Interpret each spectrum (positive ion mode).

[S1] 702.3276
[365.1362,999] [C22H21O5+]
[163.0756,361] [C10H11O2+]
[343.1542,120] [C20H23O5+]
[164.0787,40]
[366.1392,29]
[360.1819,26]
[344.1572,25]
Result: [2M+NH4]+ of C20H22O5; best candidate, uncertain: Di(propylene glycol) dibenzoate, CC(COCC(C)OC(=O)c1ccccc1)OC(=O)c1ccccc1. Another ion of the same compound would help confirm this. tR 361 s.

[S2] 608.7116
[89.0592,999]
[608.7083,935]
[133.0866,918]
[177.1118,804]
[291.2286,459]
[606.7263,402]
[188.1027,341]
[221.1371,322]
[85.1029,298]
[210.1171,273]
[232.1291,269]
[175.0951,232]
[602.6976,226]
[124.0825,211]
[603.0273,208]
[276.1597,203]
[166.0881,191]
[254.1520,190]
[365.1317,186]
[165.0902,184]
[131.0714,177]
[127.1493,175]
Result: Fragments with one fitting formula: 133.0866 C6H13O3+, 89.0592 C4H9O2+. Possible markers: 133.0866 (polyethylene glycol unit), 89.0592 (polyethylene glycol unit). No confident formula. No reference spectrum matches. tR 363 s.

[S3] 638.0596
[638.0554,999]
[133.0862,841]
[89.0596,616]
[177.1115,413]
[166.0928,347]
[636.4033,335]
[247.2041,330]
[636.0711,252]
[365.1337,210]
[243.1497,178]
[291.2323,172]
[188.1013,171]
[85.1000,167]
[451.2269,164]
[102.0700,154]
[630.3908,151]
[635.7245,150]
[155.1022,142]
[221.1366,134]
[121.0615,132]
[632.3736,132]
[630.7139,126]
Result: Fragments with one fitting formula: 133.0862 C6H13O3+, 89.0596 C4H9O2+. Possible markers: 133.0862 (polyethylene glycol unit), 89.0596 (polyethylene glycol unit). No confident formula. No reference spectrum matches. tR 363 s.

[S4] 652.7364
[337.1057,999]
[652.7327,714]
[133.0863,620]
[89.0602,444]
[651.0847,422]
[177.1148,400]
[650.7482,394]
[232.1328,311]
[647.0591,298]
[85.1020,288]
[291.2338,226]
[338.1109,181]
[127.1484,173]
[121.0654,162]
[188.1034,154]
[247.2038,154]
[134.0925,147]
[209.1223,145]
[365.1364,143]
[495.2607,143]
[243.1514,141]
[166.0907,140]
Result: Fragments with one fitting formula: 133.0863 C6H13O3+, 127.1484 C9H19+, 121.0654 C8H9O+, 89.0602 C4H9O2+, 85.1020 C6H13+. Possible markers: 133.0863 (polyethylene glycol unit), 89.0602 (polyethylene glycol unit). No confident formula. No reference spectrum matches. tR 364 s.

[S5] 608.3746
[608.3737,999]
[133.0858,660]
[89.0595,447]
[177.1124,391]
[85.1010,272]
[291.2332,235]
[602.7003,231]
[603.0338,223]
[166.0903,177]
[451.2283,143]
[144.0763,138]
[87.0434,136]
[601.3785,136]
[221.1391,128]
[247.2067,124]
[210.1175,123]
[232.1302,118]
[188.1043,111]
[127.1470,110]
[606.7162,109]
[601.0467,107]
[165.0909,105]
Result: Fragments with one fitting formula: 144.0763 C5H10N3O2+, 89.0595 C4H9O2+, 87.0434 C4H7O2+, 85.1010 C6H13+. Possible markers: 89.0595 (polyethylene glycol unit). No confident formula. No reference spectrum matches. tR 364 s.

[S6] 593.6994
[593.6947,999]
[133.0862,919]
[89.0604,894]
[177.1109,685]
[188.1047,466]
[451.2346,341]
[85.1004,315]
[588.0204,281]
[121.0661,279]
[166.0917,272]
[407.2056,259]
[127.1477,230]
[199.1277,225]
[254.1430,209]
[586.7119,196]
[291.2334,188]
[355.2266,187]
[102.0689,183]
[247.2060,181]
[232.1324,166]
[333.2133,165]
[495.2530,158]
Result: Fragments with one fitting formula: 133.0862 C6H13O3+, 127.1477 C9H19+, 89.0604 C4H9O2+, 85.1004 C6H13+. Possible markers: 133.0862 (polyethylene glycol unit), 89.0604 (polyethylene glycol unit). No confident formula. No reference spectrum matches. tR 364 s.

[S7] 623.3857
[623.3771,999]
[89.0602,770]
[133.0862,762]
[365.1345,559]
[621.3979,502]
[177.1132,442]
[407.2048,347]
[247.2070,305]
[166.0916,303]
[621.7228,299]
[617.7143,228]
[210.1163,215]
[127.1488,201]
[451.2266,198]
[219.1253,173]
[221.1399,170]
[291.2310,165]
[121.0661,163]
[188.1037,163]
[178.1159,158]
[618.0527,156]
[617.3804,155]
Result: Fragments with one fitting formula: 133.0862 C6H13O3+, 127.1488 C9H19+, 89.0602 C4H9O2+. Possible markers: 133.0862 (polyethylene glycol unit), 89.0602 (polyethylene glycol unit). No confident formula. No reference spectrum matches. tR 365 s.

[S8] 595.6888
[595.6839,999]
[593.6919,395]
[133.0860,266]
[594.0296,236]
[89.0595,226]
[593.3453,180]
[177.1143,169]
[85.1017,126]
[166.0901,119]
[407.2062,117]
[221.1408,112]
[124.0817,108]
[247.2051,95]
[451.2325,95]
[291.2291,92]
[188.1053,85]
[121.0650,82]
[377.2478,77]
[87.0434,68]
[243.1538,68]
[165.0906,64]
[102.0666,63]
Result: Fragments with one fitting formula: 133.0860 C6H13O3+, 121.0650 C8H9O+, 89.0595 C4H9O2+, 87.0434 C4H7O2+, 85.1017 C6H13+. Possible markers: 133.0860 (polyethylene glycol unit), 89.0595 (polyethylene glycol unit). No confident formula. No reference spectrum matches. tR 365 s.

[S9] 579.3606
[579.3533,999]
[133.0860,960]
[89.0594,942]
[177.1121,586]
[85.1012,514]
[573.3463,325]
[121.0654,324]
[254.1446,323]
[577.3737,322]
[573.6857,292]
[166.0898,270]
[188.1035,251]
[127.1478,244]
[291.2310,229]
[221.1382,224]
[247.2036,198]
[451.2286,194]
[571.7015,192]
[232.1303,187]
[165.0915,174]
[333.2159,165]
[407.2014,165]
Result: Fragments with one fitting formula: 165.0915 C10H13O2+, 133.0860 C6H13O3+, 127.1478 C9H19+, 121.0654 C8H9O+, 89.0594 C4H9O2+, 85.1012 C6H13+. Possible markers: 133.0860 (polyethylene glycol unit), 89.0594 (polyethylene glycol unit). No confident formula. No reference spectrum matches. tR 365 s.

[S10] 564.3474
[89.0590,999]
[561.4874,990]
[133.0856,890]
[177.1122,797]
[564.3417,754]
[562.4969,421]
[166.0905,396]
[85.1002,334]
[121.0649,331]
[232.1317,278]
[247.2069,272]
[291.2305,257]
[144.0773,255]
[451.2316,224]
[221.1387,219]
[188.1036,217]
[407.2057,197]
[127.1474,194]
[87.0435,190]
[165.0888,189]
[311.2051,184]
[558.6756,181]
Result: Fragments with one fitting formula: 127.1474 C9H19+, 121.0649 C8H9O+, 89.0590 C4H9O2+, 87.0435 C4H7O2+, 85.1002 C6H13+. Possible markers: 89.0590 (polyethylene glycol unit). No confident formula. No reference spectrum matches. tR 365 s.

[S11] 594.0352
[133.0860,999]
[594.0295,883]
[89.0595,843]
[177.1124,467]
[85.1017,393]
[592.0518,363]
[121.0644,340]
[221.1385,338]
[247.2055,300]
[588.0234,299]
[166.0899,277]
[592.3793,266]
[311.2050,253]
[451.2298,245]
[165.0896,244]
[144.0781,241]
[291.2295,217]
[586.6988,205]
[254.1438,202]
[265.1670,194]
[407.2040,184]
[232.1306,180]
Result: Fragments with one fitting formula: 133.0860 C6H13O3+, 89.0595 C4H9O2+, 85.1017 C6H13+. Possible markers: 133.0860 (polyethylene glycol unit), 89.0595 (polyethylene glycol unit). No confident formula. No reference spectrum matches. tR 365 s.

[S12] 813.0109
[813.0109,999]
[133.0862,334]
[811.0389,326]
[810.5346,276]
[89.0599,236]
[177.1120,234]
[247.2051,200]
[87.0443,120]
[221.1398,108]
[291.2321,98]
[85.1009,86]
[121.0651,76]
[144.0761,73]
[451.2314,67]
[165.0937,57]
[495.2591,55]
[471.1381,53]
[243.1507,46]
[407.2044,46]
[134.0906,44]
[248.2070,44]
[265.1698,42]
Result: Fragments with one fitting formula: 144.0761 C5H10N3O2+, 133.0862 C6H13O3+, 121.0651 C8H9O+, 89.0599 C4H9O2+, 87.0443 C4H7O2+, 85.1009 C6H13+. Possible markers: 133.0862 (polyethylene glycol unit), 89.0599 (polyethylene glycol unit). No confident formula. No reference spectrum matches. tR 365 s.

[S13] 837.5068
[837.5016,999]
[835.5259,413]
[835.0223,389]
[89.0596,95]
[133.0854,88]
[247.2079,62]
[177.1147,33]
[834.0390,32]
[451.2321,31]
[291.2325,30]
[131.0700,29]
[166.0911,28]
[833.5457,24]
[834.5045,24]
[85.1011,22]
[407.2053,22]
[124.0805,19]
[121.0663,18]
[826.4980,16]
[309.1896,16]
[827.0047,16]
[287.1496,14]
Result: Fragments with one fitting formula: 89.0596 C4H9O2+, 85.1011 C6H13+. Possible markers: 89.0596 (polyethylene glycol unit). No confident formula. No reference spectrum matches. tR 366 s.

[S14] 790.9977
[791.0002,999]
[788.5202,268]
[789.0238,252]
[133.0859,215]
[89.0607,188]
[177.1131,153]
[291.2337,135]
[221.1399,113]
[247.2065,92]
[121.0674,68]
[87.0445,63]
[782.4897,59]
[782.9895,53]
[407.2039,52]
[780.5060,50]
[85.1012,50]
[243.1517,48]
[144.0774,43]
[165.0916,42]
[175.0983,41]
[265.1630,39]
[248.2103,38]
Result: Fragments with one fitting formula: 165.0916 C10H13O2+, 133.0859 C6H13O3+, 87.0445 C4H7O2+, 85.1012 C6H13+. Possible markers: 133.0859 (polyethylene glycol unit). No confident formula. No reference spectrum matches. tR 366 s.

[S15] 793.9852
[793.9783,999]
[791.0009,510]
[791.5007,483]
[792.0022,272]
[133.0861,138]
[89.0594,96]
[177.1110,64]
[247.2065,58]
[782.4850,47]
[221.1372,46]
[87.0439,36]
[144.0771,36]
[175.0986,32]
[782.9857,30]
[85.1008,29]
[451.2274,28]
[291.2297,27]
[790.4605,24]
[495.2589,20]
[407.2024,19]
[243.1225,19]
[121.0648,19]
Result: Fragments with one fitting formula: 133.0861 C6H13O3+, 89.0594 C4H9O2+, 87.0439 C4H7O2+, 85.1008 C6H13+. Possible markers: 133.0861 (polyethylene glycol unit), 89.0594 (polyethylene glycol unit). No confident formula. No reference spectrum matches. tR 366 s.

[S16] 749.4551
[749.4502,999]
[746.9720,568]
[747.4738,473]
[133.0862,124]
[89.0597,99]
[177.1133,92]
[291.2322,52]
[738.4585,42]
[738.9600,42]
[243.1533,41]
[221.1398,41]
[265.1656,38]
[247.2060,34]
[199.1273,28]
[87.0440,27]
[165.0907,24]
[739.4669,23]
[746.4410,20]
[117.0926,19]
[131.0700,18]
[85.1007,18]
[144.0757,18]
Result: Fragments with one fitting formula: 133.0862 C6H13O3+, 89.0597 C4H9O2+. Possible markers: 133.0862 (polyethylene glycol unit), 89.0597 (polyethylene glycol unit). No confident formula. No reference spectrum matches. tR 367 s.

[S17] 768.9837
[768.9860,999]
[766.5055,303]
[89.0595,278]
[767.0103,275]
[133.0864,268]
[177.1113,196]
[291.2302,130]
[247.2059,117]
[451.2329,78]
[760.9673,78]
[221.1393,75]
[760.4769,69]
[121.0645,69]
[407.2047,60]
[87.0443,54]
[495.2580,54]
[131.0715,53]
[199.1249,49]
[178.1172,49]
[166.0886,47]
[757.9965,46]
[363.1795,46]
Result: Fragments with one fitting formula: 133.0864 C6H13O3+, 89.0595 C4H9O2+, 87.0443 C4H7O2+. Possible markers: 133.0864 (polyethylene glycol unit), 89.0595 (polyethylene glycol unit). No confident formula. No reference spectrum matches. tR 367 s.

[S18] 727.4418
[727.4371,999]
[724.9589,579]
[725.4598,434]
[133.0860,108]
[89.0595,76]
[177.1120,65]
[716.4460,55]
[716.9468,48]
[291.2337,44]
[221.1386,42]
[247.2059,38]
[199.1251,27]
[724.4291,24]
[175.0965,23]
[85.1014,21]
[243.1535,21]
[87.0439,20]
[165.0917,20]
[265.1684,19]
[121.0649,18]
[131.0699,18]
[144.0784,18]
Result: Fragments with one fitting formula: 133.0860 C6H13O3+, 89.0595 C4H9O2+. Possible markers: 133.0860 (polyethylene glycol unit). No confident formula. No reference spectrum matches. tR 368 s.

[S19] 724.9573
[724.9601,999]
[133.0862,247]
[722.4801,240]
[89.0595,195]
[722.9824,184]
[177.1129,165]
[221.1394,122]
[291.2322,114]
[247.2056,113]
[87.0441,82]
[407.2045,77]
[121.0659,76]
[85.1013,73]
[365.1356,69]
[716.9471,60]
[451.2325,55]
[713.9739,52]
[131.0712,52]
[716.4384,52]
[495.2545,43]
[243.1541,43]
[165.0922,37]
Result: Fragments with one fitting formula: 133.0862 C6H13O3+, 89.0595 C4H9O2+, 87.0441 C4H7O2+, 85.1013 C6H13+. Possible markers: 133.0862 (polyethylene glycol unit), 89.0595 (polyethylene glycol unit). No confident formula. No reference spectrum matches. tR 368 s.

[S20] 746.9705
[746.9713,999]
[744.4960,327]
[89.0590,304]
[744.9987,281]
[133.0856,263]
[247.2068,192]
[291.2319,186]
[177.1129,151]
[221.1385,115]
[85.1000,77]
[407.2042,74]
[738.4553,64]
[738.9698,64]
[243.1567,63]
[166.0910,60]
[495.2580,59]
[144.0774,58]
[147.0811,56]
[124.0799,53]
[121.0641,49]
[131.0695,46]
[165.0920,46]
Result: Fragments with one fitting formula: 89.0590 C4H9O2+. Possible markers: 89.0590 (polyethylene glycol unit). No confident formula. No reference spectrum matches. tR 368 s.

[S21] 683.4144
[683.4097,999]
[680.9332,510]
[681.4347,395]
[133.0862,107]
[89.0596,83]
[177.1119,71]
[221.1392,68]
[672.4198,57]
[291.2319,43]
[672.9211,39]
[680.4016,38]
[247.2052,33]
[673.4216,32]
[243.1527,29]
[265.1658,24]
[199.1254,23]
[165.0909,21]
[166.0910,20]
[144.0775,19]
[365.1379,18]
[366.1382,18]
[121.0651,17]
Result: Fragments with one fitting formula: 133.0862 C6H13O3+, 89.0596 C4H9O2+. Possible markers: 133.0862 (polyethylene glycol unit), 89.0596 (polyethylene glycol unit). No confident formula. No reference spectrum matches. tR 369 s.

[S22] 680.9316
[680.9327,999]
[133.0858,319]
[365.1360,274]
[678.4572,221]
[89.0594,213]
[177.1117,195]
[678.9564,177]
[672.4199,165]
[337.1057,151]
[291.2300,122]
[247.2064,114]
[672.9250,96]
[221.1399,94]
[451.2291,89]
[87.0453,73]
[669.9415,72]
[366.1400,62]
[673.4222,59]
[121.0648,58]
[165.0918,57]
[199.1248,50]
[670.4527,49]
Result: Fragments with one fitting formula: 165.0918 C10H13O2+, 121.0648 C8H9O+, 89.0594 C4H9O2+. Possible markers: 89.0594 (polyethylene glycol unit). No confident formula. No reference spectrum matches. tR 369 s.

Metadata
Source: Homo sapiens
MS platform: maXis
Study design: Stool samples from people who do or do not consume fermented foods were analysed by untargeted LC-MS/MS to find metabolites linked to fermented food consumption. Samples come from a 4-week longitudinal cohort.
Material: feces
Study: Danone fermentation study
